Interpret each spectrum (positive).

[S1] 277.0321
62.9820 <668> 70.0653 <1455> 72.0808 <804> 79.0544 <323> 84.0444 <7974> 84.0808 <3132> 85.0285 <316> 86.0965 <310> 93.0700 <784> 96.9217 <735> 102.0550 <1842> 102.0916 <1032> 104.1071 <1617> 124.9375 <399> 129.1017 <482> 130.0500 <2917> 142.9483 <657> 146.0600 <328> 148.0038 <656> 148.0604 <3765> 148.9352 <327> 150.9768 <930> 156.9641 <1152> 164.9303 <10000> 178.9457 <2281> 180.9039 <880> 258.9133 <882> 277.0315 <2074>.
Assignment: Likely inorganic or metal-containing ion. This scan alone may not settle the call. Eluted at 0.4 min.

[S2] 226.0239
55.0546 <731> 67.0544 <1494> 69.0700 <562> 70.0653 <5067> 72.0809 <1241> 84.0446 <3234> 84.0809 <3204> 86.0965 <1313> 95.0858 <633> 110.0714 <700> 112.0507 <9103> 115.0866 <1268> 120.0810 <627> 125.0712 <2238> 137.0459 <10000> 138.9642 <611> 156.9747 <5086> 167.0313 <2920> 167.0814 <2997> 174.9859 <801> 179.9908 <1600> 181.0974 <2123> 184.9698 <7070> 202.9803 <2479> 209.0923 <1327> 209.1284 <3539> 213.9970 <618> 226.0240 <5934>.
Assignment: By mass alone: 137.0459 C5H5N4O+, 112.0507 C4H6N3O+. Eluted at 0.4 min.

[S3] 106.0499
60.0447 <10000>(C2H6NO+ (loss of CH2O2)) 60.0810 <306> 88.0393 <1447>(C3H6NO2+ (loss of H2O)) 106.0499 <437>(C3H8NO3+ (precursor)).
Assignment: [M+H]+ of C3H7NO3, probably SERINE, NC(CO)C(=O)O. Likely class: Carboxylic acids and derivatives. Eluted at 0.5 min.
Possible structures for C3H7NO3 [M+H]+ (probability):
SERINE, NC(CO)C(=O)O, p=0.72
something else, p=0.28

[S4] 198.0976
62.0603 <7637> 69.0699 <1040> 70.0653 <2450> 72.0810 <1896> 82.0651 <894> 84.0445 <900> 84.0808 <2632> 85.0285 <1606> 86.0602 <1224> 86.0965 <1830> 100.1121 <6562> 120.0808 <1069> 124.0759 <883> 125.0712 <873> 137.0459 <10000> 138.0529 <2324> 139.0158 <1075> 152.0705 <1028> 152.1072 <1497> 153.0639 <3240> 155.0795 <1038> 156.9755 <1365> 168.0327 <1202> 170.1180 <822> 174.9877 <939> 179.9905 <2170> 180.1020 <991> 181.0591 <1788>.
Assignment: By mass alone: 137.0459 C5H5N4O+, 125.0712 C6H9N2O+, 62.0603 C2H8NO+. Eluted at 0.5 min.

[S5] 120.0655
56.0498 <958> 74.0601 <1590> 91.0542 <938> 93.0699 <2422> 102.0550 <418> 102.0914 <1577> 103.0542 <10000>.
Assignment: Ion C4H10NO3+, likely [M+H]+ of C4H9NO3; structure open. Eluted at 0.6 min.

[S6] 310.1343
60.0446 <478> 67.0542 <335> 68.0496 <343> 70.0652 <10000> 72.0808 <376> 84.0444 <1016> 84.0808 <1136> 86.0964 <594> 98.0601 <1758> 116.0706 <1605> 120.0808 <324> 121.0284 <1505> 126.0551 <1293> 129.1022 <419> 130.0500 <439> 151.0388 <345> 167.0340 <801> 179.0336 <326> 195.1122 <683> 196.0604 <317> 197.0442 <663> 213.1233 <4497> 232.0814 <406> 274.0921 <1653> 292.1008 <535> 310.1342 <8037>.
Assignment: By mass alone: 98.0601 C5H8NO+, 86.0964 C5H12N+, 84.0808 C5H10N+, 84.0444 C4H6NO+, 70.0652 C4H8N+. Possible markers: 70.0652 (proline immonium). Eluted at 0.6 min.

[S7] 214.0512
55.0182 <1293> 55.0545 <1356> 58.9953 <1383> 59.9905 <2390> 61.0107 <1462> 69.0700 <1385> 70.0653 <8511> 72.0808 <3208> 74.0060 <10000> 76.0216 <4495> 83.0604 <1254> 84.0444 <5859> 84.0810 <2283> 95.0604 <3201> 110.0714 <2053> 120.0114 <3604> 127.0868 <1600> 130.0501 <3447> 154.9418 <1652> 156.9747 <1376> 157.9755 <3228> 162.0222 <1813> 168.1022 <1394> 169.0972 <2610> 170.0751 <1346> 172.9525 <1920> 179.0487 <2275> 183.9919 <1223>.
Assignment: By mass alone: 55.0182 C3H3O+. Eluted at 0.6 min.

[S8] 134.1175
58.0654 <402>(C3H8N+ (loss of C3H8O2)) 59.0732 <438> 60.0810 <393> 74.0237 <1702> 88.0216 <615> 88.0393 <986> 102.0914 <10000>(C5H12NO+ (loss of CH4O)) 134.1176 <4893>(C6H16NO2+ (precursor)).
Assignment: Best ion formula, uncertain: C6H16NO2+. Eluted at 0.6 min.

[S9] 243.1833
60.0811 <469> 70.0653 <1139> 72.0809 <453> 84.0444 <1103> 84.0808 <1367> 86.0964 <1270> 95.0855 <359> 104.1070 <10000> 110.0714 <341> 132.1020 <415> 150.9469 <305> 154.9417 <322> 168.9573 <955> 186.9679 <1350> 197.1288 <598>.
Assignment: By mass alone: 104.1070 C5H14NO+, 86.0964 C5H12N+, 84.0808 C5H10N+, 84.0444 C4H6NO+, 70.0653 C4H8N+. Possible markers: 104.1070 (choline). Eluted at 0.7 min.

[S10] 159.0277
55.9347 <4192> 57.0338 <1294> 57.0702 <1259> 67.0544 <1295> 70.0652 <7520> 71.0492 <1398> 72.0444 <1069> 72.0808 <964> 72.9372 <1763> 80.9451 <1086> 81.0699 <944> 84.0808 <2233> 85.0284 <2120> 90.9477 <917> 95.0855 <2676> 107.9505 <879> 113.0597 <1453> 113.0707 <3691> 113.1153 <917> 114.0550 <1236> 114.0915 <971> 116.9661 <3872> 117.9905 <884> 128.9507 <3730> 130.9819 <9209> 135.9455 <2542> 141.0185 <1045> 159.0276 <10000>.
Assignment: Losses from the precursor: C2H2O3 to 85.0284. By mass alone: 141.0185 C6H5O4+, 85.0284 C4H5O2+, 71.0492 C4H7O+, 57.0338 C3H5O+. Eluted at 0.7 min.

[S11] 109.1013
53.0390 <4012>(C4H5+ (loss of C4H8)) 55.0546 <506>(C4H7+ (loss of C4H6)) 65.0387 <411>(C5H5+ (loss of C3H8)) 67.0544 <7617>(C5H7+ (loss of C3H6)) 79.0543 <891>(C6H7+ (loss of C2H6)) 81.0335 <10000> 81.0699 <2802>(C6H9+ (loss of C2H4)) 82.0651 <870> 90.9035 <523> 109.1011 <4379>(C8H13+ (precursor)).
Assignment: The ion is C8H13+. Eluted at 0.7 min.

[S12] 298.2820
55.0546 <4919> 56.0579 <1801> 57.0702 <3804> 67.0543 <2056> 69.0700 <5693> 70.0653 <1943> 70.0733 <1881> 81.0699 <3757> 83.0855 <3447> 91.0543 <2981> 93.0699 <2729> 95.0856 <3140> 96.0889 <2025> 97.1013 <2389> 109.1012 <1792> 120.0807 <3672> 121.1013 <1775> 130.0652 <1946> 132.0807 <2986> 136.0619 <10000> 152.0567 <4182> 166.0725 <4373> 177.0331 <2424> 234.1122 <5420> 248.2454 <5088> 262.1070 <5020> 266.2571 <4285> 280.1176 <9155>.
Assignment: Losses from the precursor: CH4O to 266.2571. By mass alone: 97.1013 C7H13+, 95.0856 C7H11+, 93.0699 C7H9+, 91.0543 C7H7+, 83.0855 C6H11+, 81.0699 C6H9+, 70.0653 C4H8N+, 69.0700 C5H9+, 67.0543 C5H7+, 57.0702 C4H9+, 55.0546 C4H7+. Possible markers: 91.0543 (benzyl or tropylium), 70.0653 (proline immonium). Eluted at 0.7 min.

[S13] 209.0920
67.0543 <2008>(C5H7+ (loss of C5H6N2O3)) 69.0700 <1833>(C5H9+ (loss of C5H4N2O3)) 70.0652 <10000>(C4H8N+ (loss of C6H5NO3)) 74.0237 <1748>(C2H4NO2+ (loss of C8H9NO)) 79.0543 <1561>(C6H7+ (loss of C4H6N2O3)) 81.0698 <2460>(C6H9+ (loss of C4H4N2O3)) 84.0444 <6055>(C4H6NO+ (loss of C6H7NO2)) 84.0808 <3030>(C5H10N+ (loss of C5H3NO3)) 86.0962 <1970> 93.0700 <2041>(C7H9+ (loss of C3H4N2O3)) 94.0651 <9170>(C6H8N+ (loss of C4H5NO3)) 95.0854 <1550>(C7H11+ (loss of C3H2N2O3)) 118.0650 <3169>(C8H8N+ (loss of C2H5NO3)) 120.0445 <3215>(C7H6NO+ (loss of C3H7NO2)) 123.0233 <3894> 133.0077 <1830> 135.0232 <7012> 136.0760 <3091>(C8H10NO+ (loss of C2H3NO2)) 145.0281 <1642>(C9H5O2+ (loss of CH8N2O)) 146.0600 <7026>(C9H8NO+ (loss of CH5NO2)) 150.0548 <1747>(C8H8NO2+ (loss of C2H5NO)) 163.0178 <2468> 173.0390 <2274> 174.0551 <2783>(C10H8NO2+ (loss of H2O + NH3)) 177.0545 <3337> 181.0970 <6411>(C9H13N2O2+ (loss of CO)) 192.0651 <4897>(C10H10NO3+ (loss of NH3)) 209.0928 <4846>(C10H13N2O3+ (precursor)).
Assignment: [M+H]+ of C10H12N2O3, probably Kynurenine, Nc1ccccc1C(=O)CC(N)C(=O)O. Eluted at 0.7 min.
Possible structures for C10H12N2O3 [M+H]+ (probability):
Kynurenine, Nc1ccccc1C(=O)CC(N)C(=O)O, p=0.84
something else, p=0.16

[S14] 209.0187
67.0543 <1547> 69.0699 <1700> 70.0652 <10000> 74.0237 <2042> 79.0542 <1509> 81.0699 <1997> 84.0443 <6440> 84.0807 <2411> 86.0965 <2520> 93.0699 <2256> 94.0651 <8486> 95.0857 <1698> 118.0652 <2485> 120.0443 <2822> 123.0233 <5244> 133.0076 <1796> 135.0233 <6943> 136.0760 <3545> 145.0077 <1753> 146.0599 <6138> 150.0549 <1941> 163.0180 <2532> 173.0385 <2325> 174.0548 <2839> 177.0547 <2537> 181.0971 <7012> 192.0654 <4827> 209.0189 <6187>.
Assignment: By mass alone: 84.0443 C4H6NO+, 74.0237 C2H4NO2+. Possible markers: 84.0443 (glutamate or glutamine fragment). Eluted at 0.8 min.

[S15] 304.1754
69.0336 <1006>(C4H5O+) 70.0653 <1570> 86.0964 <669> 113.0597 <10000>(C6H9O2+ (loss of C8H17NO4)).
Assignment: [M+NH4]+ of C14H22O6, probably C=C(C)C(=O)OCCOCCOCCOC(=O)C(=C)C. Likely class: Carboxylic acids and derivatives. Eluted at 0.9 min.
Possible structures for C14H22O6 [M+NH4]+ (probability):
C=C(C)C(=O)OCCOCCOCCOC(=O)C(=C)C, p=0.73
something else, p=0.27

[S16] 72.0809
53.0390 <254> 55.0182 <299> 55.0546 <6372>(C4H7+ (loss of NH3)) 56.0498 <337>(C3H6N+ (loss of CH4)) 57.0576 <1750> 72.0809 <10000>(C4H10N+ (precursor)).
Assignment: The ion is C4H10N+. Eluted at 1.0 min.

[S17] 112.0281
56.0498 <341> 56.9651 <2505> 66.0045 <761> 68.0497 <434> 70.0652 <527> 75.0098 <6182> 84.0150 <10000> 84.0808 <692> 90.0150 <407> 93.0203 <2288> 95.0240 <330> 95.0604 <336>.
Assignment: No confident match or formula. Eluted at 1.0 min.

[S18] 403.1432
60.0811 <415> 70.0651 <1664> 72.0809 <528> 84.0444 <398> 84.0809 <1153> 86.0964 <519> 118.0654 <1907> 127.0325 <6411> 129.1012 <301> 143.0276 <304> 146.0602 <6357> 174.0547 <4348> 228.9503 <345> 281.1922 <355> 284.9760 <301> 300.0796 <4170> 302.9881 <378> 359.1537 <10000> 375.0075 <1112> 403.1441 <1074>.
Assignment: Losses from the precursor: CO2 to 359.1537. Formula candidates: C19H23N4O4S+ (score 0.77, explains 83%). If right, neutral C19H22N4O4S, [M+H]+. Under C19H23N4O4S+: fragments: 359.1537 C18H23N4O2S+, 300.0796 C15H14N3O2S+, 174.0547 C10H8NO2+, 146.0602 C9H8NO+, 127.0325 C5H7N2S+, 118.0654 C8H8N+, 86.0964 C5H12N+, 84.0809 C5H10N+, 72.0809 C4H10N+, 70.0651 C4H8N+, 60.0811 C3H10N+. Eluted at 1.1 min.

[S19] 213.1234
55.0546 <6621>(C4H7+ (loss of C6H10N2O3)) 57.0702 <2113>(C4H9+ (loss of C6H8N2O3)) 67.0544 <3896>(C5H7+ (loss of C5H10N2O3)) 69.0700 <6006>(C5H9+ (loss of C5H8N2O3)) 70.0653 <6733>(C4H8N+ (loss of C6H9NO3)) 71.0492 <1746>(C4H7O+ (loss of C6H10N2O2)) 72.0809 <6216>(C4H10N+ (loss of C6H7NO3)) 79.0544 <4048>(C6H7+ (loss of C4H10N2O3)) 81.0701 <4304>(C6H9+ (loss of C4H8N2O3)) 83.0855 <4050>(C6H11+ (loss of C4H6N2O3)) 84.0809 <2661>(C5H10N+ (loss of C5H7NO3)) 86.0964 <5400>(C5H12N+ (loss of C5H5NO3)) 88.0757 <10000>(C4H10NO+ (loss of C6H7NO2)) 93.0699 <3555>(C7H9+ (loss of C3H8N2O3)) 95.0856 <4446>(C7H11+ (loss of C3H6N2O3)) 97.0649 <1810>(C6H9O+ (loss of C4H8N2O2)) 107.0856 <2622>(C8H11+ (loss of C2H6N2O3)) 116.9665 <3022> 121.1016 <3269>(C9H13+ (loss of CH4N2O3)) 125.0710 <2211>(C6H9N2O+ (loss of C4H8O2)) 130.9818 <3608> 140.9664 <2710> 142.9820 <1804> 149.1325 <1842> 156.9748 <3276> 158.9769 <4514> 174.9855 <3411> 213.1245 <4456>(C10H17N2O3+ (precursor)).
Assignment: Best ion formula, uncertain: C10H17N2O3+. Eluted at 1.1 min.
Possible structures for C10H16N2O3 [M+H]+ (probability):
Butabarbital, CCC(C)C1(CC)C(=O)N=C(O)NC1=O, p=0.38
Butobarbital, CCCCC1(CC)C(=O)NC(=O)NC1=O, p=0.10
something else, p=0.52

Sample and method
Organism or sample type: Mus musculus
Instrument: Q Exactive
Treatment: Trypanosoma cruzi infection
Time: 89 days post infection
Health: Chagas disease
Method: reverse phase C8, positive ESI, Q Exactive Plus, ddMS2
Material: large intestine tissue
Setting: 2.5 cm from anus
Study: Mice GIMap Large-Intestine Positive
